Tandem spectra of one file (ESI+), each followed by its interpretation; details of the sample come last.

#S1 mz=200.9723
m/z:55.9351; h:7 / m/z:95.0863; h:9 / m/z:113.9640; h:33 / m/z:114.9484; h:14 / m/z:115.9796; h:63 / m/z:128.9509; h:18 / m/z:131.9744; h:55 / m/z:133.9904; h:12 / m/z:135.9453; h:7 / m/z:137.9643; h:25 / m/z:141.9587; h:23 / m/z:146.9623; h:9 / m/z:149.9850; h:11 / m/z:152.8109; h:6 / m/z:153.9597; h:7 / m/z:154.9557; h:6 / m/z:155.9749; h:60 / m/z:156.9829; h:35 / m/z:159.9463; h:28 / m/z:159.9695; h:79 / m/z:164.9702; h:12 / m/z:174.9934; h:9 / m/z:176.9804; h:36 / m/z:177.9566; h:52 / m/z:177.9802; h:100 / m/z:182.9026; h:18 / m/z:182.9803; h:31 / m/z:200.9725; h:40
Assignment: Likely inorganic or metal-containing ion. Estimated probability 0.80. Retention time: 3.2 min.

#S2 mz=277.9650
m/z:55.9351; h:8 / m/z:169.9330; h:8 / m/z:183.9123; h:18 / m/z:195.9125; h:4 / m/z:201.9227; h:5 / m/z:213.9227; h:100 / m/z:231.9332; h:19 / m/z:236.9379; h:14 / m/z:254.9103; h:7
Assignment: Likely inorganic or metal-containing ion. Estimated probability 0.80. Retention time: 3.2 min.

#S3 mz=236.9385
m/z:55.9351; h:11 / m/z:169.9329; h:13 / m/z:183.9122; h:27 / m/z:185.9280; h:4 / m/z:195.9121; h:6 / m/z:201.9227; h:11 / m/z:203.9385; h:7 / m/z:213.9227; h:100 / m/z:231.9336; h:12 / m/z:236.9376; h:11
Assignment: Likely inorganic or metal-containing ion. Estimated probability 0.80. Retention time: 3.2 min.

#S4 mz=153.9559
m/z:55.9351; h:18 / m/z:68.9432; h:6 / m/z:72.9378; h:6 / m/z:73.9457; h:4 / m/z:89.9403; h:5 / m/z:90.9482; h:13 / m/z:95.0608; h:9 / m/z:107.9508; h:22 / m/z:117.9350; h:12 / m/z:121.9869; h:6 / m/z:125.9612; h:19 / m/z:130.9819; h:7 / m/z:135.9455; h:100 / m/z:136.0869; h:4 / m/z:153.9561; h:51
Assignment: Likely inorganic or metal-containing ion. Estimated probability 0.80. Retention time: 3.2 min.

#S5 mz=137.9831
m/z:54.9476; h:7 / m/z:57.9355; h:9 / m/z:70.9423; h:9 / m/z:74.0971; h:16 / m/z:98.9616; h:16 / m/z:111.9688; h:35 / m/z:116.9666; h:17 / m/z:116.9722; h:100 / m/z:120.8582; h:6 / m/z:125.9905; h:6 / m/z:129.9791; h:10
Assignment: Likely inorganic or metal-containing ion. Estimated probability 0.80. Retention time: 3.2 min.

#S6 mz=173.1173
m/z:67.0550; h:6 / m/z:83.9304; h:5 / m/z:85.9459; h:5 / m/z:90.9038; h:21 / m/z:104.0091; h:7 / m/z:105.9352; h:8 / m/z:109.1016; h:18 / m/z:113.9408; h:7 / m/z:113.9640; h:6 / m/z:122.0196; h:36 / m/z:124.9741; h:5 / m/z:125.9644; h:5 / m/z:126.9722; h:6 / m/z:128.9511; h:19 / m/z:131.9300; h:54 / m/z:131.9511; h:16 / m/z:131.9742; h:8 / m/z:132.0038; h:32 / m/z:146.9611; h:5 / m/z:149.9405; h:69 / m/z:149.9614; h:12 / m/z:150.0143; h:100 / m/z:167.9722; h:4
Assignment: Tentative composition C9H17O3+. This ion alone may not settle the call. Much of the strong signal is not assigned to this ion. Retention time: 3.2 min.

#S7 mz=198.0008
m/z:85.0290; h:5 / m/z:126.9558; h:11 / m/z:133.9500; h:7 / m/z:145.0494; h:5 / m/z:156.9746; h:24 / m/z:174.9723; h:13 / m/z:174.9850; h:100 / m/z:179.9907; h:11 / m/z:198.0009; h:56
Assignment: Likely inorganic or metal-containing ion. Estimated probability 0.80. Retention time: 3.2 min.

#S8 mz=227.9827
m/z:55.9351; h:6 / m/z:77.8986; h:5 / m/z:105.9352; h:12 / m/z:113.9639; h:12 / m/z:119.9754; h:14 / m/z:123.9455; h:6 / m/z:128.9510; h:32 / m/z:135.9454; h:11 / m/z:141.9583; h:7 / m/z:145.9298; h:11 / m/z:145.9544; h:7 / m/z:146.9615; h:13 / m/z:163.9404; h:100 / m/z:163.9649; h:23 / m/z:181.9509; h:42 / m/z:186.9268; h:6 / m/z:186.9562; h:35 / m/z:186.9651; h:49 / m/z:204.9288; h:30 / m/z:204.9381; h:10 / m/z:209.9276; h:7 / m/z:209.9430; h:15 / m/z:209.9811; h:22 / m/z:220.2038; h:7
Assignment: Likely inorganic or metal-containing ion. Estimated probability 0.65. Retention time: 3.2 min.

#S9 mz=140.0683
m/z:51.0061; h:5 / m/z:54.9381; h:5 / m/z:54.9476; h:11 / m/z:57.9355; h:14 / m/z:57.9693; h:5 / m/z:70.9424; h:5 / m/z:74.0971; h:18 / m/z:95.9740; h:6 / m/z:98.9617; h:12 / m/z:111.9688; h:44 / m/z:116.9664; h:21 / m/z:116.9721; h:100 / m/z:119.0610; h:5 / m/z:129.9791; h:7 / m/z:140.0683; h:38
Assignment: Likely inorganic or metal-containing ion. Estimated probability 0.80. Retention time: 3.2 min.

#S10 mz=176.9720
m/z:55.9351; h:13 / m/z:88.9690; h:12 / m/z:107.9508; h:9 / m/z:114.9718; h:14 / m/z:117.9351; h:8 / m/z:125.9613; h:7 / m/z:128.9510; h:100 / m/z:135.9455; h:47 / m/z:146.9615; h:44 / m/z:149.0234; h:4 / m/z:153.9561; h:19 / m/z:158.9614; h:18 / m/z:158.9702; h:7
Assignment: Likely inorganic or metal-containing ion. Estimated probability 0.80. Retention time: 3.3 min.

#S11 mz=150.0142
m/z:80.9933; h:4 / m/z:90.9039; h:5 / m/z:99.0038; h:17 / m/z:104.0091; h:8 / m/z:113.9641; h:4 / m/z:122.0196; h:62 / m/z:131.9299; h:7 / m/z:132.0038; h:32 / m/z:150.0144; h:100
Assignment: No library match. No confident formula. Mass differences fit H2O to 132.0038, CO to 122.0196, CH2O2 to 104.0091. Retention time: 3.2 min.

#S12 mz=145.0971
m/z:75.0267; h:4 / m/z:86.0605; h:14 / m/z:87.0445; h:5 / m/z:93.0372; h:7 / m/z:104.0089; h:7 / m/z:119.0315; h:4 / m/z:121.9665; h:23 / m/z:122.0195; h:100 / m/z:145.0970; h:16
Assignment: Tentative composition C6H13N2O2+. Much of the strong signal is not assigned to this ion. Retention time: 3.2 min.

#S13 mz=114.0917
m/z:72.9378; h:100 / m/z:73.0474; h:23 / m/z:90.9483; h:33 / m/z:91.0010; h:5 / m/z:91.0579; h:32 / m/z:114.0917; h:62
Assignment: Tentative composition C6H12NO+. The call may need more than this one scan. Much of the strong signal is not assigned to this ion. Retention time: 3.2 min.

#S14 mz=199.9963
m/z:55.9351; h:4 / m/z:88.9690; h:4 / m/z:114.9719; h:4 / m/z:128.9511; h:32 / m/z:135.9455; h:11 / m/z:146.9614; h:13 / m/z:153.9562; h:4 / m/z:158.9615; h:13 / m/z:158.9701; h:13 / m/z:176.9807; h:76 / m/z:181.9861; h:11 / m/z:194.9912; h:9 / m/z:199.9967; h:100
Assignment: Likely inorganic or metal-containing ion. Estimated probability 0.80. Retention time: 3.2 min.

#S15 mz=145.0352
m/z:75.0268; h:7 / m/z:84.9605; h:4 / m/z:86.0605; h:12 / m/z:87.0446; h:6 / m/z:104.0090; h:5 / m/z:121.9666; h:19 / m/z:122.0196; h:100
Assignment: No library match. No confident formula. Retention time: 3.2 min.

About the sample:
Acquired on: Q Exactive
Method: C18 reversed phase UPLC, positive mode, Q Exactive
Run type: blank
Dataset: Massive Cotton pos gutcontent faeces
